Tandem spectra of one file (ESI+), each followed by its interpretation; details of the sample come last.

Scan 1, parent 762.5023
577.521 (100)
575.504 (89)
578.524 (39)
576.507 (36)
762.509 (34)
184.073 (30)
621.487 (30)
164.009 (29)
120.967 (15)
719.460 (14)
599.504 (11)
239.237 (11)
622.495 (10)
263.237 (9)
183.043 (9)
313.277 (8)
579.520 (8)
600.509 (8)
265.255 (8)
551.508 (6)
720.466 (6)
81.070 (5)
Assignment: Ion formula probably C41H74NNaO8P+. Class: Glycerophospholipids. Estimated probability 0.55. It comes off at 10.9 min.
Peak assignments: m/z 81.070 C6H9+; m/z 164.009 C2H8NNaO4P+; m/z 239.237 C16H31O+; m/z 263.237 C18H31O+; m/z 719.460 C39H69NaO8P+ loss of C2H5N; m/z 762.509 precursor

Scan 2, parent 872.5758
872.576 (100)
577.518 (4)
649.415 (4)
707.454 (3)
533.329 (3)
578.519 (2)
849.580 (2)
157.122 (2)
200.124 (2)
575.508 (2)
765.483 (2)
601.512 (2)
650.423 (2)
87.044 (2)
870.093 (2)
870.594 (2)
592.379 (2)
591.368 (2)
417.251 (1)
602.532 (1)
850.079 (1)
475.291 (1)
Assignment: Ion formula probably C50H83NO9P+. This scan alone may not settle the call. Estimated probability 0.71. It comes off at 10.9 min.
Peak assignments: m/z 87.044 C4H7O2+; m/z 157.122 C9H17O2+; m/z 533.329 C34H45O5+; m/z 577.518 C37H69O4+; m/z 592.379 C33H55NO6P+; m/z 872.576 precursor

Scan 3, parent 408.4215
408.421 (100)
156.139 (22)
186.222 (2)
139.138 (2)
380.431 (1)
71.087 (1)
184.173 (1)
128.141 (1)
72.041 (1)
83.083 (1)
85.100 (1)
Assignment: Likely formula C27H53NO ([M+H]+, ion C27H54NO+). This scan alone may not settle the call. Estimated probability 0.72. It comes off at 11.0 min.
Peak assignments: m/z 156.139 C9H18NO+; m/z 186.222 C12H28N+; m/z 408.421 precursor

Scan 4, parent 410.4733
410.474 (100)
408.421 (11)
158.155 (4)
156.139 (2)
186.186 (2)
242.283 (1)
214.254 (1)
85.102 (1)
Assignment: By mass alone: 158.155 C9H20NO+, 156.139 C9H18NO+, 85.102 C6H13+. No formula scored well. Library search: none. It comes off at 11.2 min.

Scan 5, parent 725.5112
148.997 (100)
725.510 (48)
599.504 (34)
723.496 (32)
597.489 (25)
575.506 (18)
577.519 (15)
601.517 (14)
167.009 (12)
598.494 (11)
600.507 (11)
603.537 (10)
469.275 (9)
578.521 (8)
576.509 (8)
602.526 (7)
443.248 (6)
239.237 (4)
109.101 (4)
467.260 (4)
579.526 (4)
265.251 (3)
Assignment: Likely formula C39H75O8P ([M+Na]+, ion C39H75NaO8P+). Class: Glycerophospholipids. Estimated probability 0.96. It comes off at 11.3 min.
Peak assignments: m/z 109.101 C8H13+; m/z 148.997 C2H7NaO4P+; m/z 167.009 C2H9NaO5P+; m/z 239.237 C16H31O+; m/z 599.504 C37H68NaO4+; m/z 601.517 C37H70NaO4+; m/z 603.537 C37H72NaO4+; m/z 725.510 precursor
Ranked candidates for C39H75O8P [M+Na]+: 1-palmitoyl-2-oleoyl-glycero-3-phosphoethanol, CCCCCCCCC=CCCCCCCCC(=O)OC(COC(=O)CCCCCCCCCCCCCCC)COP(=O)(O)OCC 0.30; CCCCCCCCC=CCCCCCCCC(=O)OCC(COP(=O)(O)OCC)OC(=O)CCCCCCCCCCCCCCC 0.11; something else 0.59

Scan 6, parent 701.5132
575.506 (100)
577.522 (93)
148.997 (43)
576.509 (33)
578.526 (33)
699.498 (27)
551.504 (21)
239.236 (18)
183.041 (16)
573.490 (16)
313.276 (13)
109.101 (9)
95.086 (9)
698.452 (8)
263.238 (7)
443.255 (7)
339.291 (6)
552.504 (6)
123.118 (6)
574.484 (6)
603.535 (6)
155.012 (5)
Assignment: [M+H]+ of C39H73O8P; a weak lead is CCCCCC=CCC=CCCCCCCCC(=O)OCC(COP(=O)(O)OCC)OC(=O)CCCCCCCCCCCCCCC or something close to it. Class: Glycerophospholipids. Estimated probability 0.53. It comes off at 11.4 min.
Peak assignments: m/z 95.086 C7H11+; m/z 109.101 C8H13+; m/z 123.118 C9H15+; m/z 183.041 C5H12O5P+; m/z 239.236 C16H31O+; m/z 263.238 C18H31O+; m/z 313.276 C19H37O3+; m/z 339.291 C21H39O3+; m/z 443.255 C23H40O6P+; m/z 551.504 C35H67O4+; m/z 573.490 C37H65O4+; m/z 575.506 C37H67O4+; m/z 577.522 C37H69O4+; m/z 603.535 C39H71O4+ loss of H3PO4
Ranked candidates for C39H73O8P [M+H]+: 1-palmitoyl-2-linoleoyl-glycero-3-phosphoethanol, CCCCCC=CCC=CCCCCCCCC(=O)OC(COC(=O)CCCCCCCCCCCCCCC)COP(=O)(O)OCC 0.30; CCCCCC=CCC=CCCCCCCCC(=O)OCC(COP(=O)(O)OCC)OC(=O)CCCCCCCCCCCCCCC 0.14; something else 0.56

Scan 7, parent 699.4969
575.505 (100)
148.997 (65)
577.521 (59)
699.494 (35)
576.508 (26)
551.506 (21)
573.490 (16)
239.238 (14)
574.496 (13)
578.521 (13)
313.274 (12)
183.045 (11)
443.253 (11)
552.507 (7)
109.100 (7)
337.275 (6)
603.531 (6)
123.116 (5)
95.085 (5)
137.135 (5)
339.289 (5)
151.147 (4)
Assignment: Ion formula probably C37H73NaO8P+. This scan alone may not settle the call. Estimated probability 0.70. It comes off at 11.5 min.
Peak assignments: m/z 95.085 C7H11+; m/z 123.116 C9H15+; m/z 148.997 C2H7NaO4P+; m/z 183.045 C12H7O2+; m/z 239.238 C16H31O+; m/z 313.274 C19H37O3+; m/z 337.275 C21H37O3+; m/z 443.253 C21H41NaO6P+; m/z 551.506 C35H67O4+; m/z 573.490 C35H66NaO4+; m/z 575.505 C35H68NaO4+; m/z 577.521 C35H70NaO4+; m/z 603.531 C37H72NaO4+ loss of HO4P; m/z 699.494 precursor
Ranked candidates for C37H73O8P [M+Na]+: 1,2-dipalmitoyl-glycero-3-phosphoethanol, CCCCCCCCCCCCCCCC(=O)OCC(COP(=O)(O)OCC)OC(=O)CCCCCCCCCCCCCCC 0.22; CCCCCCCCCCCCCCCC(=O)OCC(COP(=O)(OC)OC)OC(=O)CCCCCCCCCCCCCCC 0.08; CCCCCCCCCCCCCCCC(=O)OCC(COP(=O)(O)CCO)OC(=O)CCCCCCCCCCCCCCC 0.07; something else 0.63

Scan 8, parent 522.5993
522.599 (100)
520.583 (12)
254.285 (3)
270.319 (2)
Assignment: Ion formula C36H76N+; adduct and structure open. It comes off at 11.7 min.

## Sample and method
Source given for the study: food metagenome
Acquired on: maXis
Method: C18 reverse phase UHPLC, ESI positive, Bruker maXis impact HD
Material: Pecans
Extract: ethanol-water (19:1)
Setting: solid material, frozen
Food category: food_source_plant
Title: GFOP - Food - Beverage - Data set 1
Repository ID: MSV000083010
